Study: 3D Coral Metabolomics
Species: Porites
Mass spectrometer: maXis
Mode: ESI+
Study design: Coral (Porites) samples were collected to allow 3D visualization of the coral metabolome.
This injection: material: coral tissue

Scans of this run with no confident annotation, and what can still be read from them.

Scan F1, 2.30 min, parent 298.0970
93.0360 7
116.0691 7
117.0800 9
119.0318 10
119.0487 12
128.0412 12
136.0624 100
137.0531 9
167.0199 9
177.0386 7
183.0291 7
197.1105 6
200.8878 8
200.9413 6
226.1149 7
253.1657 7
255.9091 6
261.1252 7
Likely formula C11H15N5O3S ([M+H]+, ion C11H16N5O3S+). Estimated probability 0.76.
Peaks: 167.0199 C5H3N4O3+; 136.0624 C5H6N5+; 119.0487 C8H7O+; 93.0360 C3H9OS+
Ranked candidates for C11H15N5O3S [M+H]+: CSC1C(O)C(CO)OC1n1cnc2c(N)ncnc21: 0.05; 5'-methylthioadenosine, CSCC1OC(n2cnc3c(N)ncnc32)C(O)C1O: 0.04; CC1(n2cnc3c(N)ncnc32)OC(CO)C(O)C1S: 0.03; not listed: 0.88

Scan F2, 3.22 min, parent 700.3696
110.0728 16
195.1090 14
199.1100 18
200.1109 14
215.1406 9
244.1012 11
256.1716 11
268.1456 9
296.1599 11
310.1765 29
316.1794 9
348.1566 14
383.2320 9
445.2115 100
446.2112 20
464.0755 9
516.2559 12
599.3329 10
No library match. Formula candidates: C42H49F3N3O3+ 0.84. The first would be C42H48F3N3O3 as [M+H]+. If C42H49F3N3O3+: peaks explained: 599.3329 C39H45F2O3+, 516.2559 C35H34NO3+, 310.1765 C18H23F3N+, 215.1406 C10H19N2O3+, 200.1109 C7H16F2NO3+, 195.1090 C8H14F3N2+.

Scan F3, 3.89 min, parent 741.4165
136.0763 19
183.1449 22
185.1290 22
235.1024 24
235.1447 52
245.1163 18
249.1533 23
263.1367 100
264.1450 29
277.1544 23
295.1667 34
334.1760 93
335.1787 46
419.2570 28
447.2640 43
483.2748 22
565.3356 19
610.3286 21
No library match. Formula: undetermined.

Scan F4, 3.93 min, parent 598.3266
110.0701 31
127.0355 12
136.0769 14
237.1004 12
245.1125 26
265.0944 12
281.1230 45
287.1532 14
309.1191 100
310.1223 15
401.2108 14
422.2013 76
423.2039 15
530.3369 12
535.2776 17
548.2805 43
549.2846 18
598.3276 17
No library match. Formula: undetermined. By mass alone: 136.0769 C8H10NO+.

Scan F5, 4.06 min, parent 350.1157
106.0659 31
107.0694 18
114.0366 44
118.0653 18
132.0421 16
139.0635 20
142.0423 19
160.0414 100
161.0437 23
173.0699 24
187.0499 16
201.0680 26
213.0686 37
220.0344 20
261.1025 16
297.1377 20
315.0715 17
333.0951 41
Tentatively Ampicillin, CC1(C)SC2C(NC(=O)C(N)c3ccccc3)C(=O)N2C1C(=O)O or a related isomer (C16H19N3O4S, [M+H]+). Estimated probability 0.56.
Peaks: 220.0344 C9H6N3O4+; 213.0686 C9H13N2O2S+; 201.0680 C8H13N2O2S+; 187.0499 C10H7N2O2+; 173.0699 C10H9N2O+; 160.0414 C6H10NO2S+; 142.0423 C5H8N3S+; 118.0653 C8H8N+; 114.0366 C5H8NS+; 107.0694 C4H11O3+; 106.0659 C7H8N+
Ranked candidates for C16H19N3O4S [M+H]+: Ampicillin, CC1(C)SC2C(NC(=O)C(N)c3ccccc3)C(=O)N2C1C(=O)O: 0.56; not listed: 0.44

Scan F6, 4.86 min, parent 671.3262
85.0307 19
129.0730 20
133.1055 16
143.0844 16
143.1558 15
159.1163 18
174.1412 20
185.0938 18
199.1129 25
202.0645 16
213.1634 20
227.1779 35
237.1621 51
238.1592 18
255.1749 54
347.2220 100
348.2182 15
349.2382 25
Best ion formula, uncertain: C33H51O14+. Estimated probability 0.76.
Peaks: 349.2382 C21H33O4+; 347.2220 C21H31O4+; 255.1749 C18H23O+; 237.1621 C18H21+; 227.1779 C17H23+; 213.1634 C16H21+; 199.1129 C14H15O+; 159.1163 C12H15+; 143.0844 C11H11+

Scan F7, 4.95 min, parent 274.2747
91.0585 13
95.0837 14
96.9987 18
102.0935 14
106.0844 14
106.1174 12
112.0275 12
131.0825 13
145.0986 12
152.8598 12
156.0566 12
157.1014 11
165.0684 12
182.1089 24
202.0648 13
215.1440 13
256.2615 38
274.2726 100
Best ion formula, uncertain: C16H36NO2+. Much of the strong signal is not assigned to this ion.

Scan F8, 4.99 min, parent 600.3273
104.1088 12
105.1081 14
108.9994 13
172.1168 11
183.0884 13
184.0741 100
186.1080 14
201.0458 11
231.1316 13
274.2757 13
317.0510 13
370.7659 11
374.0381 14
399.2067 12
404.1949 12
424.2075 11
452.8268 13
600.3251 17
Best ion formula, uncertain: C30H51NO9P+. Class: Glycerophospholipids. Estimated probability 0.58.
Peaks: 600.3251 C30H51NO9P+ precursor; 424.2075 C18H35NO8P+; 274.2757 C16H36NO2+

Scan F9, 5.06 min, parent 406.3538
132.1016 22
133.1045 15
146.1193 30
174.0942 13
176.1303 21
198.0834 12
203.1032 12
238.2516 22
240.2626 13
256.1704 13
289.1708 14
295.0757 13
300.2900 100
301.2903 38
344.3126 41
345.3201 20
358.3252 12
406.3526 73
Best ion formula, uncertain: C22H48NO5+. This scan alone may not settle the call. Much of the strong signal is not assigned to this ion.

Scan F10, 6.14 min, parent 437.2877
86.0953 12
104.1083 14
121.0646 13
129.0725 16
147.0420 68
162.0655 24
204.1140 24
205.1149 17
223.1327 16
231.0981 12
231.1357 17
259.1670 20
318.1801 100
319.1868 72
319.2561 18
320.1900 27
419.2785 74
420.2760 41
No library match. Formula: undetermined. Precursor loses H2O to 419.2785. By mass alone: 104.1083 C5H14NO+, 86.0953 C5H12N+.

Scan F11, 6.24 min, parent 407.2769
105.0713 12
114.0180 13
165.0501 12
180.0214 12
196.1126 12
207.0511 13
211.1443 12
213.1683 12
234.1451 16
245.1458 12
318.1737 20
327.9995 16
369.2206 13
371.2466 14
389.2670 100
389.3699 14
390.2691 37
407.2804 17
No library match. Formula: undetermined. Precursor loses H2O to 389.2670. By mass alone: 114.0180 C4H4NO3+.

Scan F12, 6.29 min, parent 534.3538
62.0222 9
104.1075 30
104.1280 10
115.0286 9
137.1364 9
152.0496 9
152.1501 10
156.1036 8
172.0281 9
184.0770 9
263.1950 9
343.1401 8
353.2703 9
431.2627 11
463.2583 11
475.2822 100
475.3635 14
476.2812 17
Tentatively the lipid LPC 19:2 (C27H52NO7P, [M+H]+). This spectrum alone may not be enough to confirm it. Estimated probability 0.50.
Peaks: 475.2822 C24H44O7P+ (C3H9N lost); 353.2703 C21H37O4+; 184.0770 C12H10NO+; 152.0496 C11H6N+; 104.1075 C5H14NO+

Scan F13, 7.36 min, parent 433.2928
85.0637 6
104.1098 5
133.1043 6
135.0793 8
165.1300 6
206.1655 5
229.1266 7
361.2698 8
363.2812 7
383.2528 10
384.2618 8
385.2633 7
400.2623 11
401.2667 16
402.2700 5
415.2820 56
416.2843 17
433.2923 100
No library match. Formula: undetermined. Precursor loses H2O to 415.2820, CH4O to 401.2667.

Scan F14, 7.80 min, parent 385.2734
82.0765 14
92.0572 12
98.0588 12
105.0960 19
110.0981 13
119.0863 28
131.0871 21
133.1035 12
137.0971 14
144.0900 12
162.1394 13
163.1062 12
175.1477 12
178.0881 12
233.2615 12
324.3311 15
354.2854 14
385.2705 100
Best ion formula, uncertain: C25H37O3+. Much of the strong signal is not assigned to this ion.

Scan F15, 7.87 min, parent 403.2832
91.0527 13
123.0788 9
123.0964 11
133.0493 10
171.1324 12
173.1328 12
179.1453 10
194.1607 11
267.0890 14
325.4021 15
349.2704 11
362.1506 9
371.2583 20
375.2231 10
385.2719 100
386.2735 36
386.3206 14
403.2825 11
Best ion formula, uncertain: C25H39O4+.
